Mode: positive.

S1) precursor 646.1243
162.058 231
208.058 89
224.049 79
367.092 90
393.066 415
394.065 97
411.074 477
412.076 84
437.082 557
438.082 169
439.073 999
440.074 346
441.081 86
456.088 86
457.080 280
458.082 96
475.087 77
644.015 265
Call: Tentative formulas, best first: C29H28NO14S+ (94% of fragment height). RT = 1.7 min

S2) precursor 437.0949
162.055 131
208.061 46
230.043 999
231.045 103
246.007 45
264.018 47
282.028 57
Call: Best ion formula, uncertain: C20H18N2NaO8+. Confidence 0.87. RT = 1.5 min.
Peaks: 208.061 = C10H10NO4+; 162.055 = C9H8NO2+

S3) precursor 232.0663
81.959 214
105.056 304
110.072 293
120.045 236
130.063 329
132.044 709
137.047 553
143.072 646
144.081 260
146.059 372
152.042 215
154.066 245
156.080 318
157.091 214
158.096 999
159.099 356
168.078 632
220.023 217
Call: Small ions: 158.096 C11H12N+, 156.080 C11H10N+. RT = 2.4 min

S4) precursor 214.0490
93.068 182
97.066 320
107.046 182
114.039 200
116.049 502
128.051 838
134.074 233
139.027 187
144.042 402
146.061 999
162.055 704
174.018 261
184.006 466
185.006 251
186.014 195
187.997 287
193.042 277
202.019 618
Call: Composition C10H9NNaO3+; not identified further. Another ion of the same compound would help confirm this. Some main peaks are unassigned, so the spectrum may be mixed. RT = 2.6 min

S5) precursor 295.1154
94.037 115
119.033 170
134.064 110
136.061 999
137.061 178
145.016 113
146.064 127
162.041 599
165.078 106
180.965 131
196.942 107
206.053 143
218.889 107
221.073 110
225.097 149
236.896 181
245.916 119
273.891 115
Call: C11H15N6O4+; most likely C11H14N6O4 as [M+H]+. No structure assigned. This scan alone may not settle the call. Confidence 0.73. RT = 2.2 min.
Peaks: 225.097 = C9H13N4O3+ loss of C2H2N2O; 206.053 = C7H6N6O2+•; 162.041 = C6H4N5O+; 119.033 = C4H7O4+

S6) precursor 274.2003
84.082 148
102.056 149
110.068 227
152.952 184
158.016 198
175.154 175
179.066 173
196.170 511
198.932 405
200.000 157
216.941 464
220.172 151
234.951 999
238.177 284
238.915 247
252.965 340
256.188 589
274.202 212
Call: Best ion formula, uncertain: C14H28NO4+. Some main peaks are unassigned, so the spectrum may be mixed. RT = 1.2 min

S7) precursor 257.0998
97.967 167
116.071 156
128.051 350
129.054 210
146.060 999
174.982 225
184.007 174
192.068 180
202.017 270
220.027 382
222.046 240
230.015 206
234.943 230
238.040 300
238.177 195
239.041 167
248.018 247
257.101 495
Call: Small ions: 116.071 C5H10NO2+. RT = 2.5 min

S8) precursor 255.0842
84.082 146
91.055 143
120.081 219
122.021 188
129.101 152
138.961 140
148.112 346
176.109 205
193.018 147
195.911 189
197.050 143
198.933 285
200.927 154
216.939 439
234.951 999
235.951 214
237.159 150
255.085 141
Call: Small ions: 120.081 C8H10N+, 91.055 C7H7+. RT = 0.8 min

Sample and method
Sample origin: Mus musculus
MS platform: maXis
Time: day of treatment: d2
Treatment: 6SL in drinking water
Treatment stage: Treatment
Method: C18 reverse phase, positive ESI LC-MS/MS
Material: feces
